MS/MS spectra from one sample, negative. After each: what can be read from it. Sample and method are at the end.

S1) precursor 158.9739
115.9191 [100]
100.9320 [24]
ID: Likely inorganic or metal-containing ion. (p = 0.80). RT = 6.2 min Collision energy 30.

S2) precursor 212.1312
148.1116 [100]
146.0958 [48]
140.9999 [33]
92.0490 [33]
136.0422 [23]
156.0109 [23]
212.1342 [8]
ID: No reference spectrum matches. No confident formula. The spectrum may be mixed. RT = 6.2 min Collision energy 30.

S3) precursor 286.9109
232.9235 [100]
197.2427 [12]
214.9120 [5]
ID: Likely inorganic or metal-containing ion. (p = 0.80). RT = 6.2 min Collision energy 30.

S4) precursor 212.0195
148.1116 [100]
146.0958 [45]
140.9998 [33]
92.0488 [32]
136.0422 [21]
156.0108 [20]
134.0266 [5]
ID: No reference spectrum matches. No confident formula. The spectrum may be mixed. RT = 6.2 min Collision energy 30.

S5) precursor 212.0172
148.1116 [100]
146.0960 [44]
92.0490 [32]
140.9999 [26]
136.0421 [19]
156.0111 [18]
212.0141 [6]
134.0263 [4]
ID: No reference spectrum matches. No confident formula. The spectrum may be mixed. RT = 6.2 min Collision energy 30.

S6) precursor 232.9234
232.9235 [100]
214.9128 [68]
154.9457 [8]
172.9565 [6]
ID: Likely inorganic or metal-containing ion. (p = 0.80). RT = 6.2 min Collision energy 30.

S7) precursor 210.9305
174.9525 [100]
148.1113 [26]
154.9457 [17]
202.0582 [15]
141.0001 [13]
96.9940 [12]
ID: Likely inorganic or metal-containing ion. (p = 0.80). RT = 6.2 min Collision energy 30.

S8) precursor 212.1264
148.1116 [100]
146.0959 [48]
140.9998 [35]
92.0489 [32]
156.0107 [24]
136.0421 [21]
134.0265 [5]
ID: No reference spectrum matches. No confident formula. The spectrum may be mixed. RT = 6.2 min Collision energy 30.

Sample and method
Species: Homo sapiens
MS platform: Thermo Q Exactive Plus Orbitrap
Study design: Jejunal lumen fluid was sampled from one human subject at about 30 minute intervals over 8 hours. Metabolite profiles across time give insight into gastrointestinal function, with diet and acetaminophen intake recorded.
This injection: time: time point 4; method: CSH, negative mode; material: jejunum lumen supernatant; factor: Time point 4
Dataset: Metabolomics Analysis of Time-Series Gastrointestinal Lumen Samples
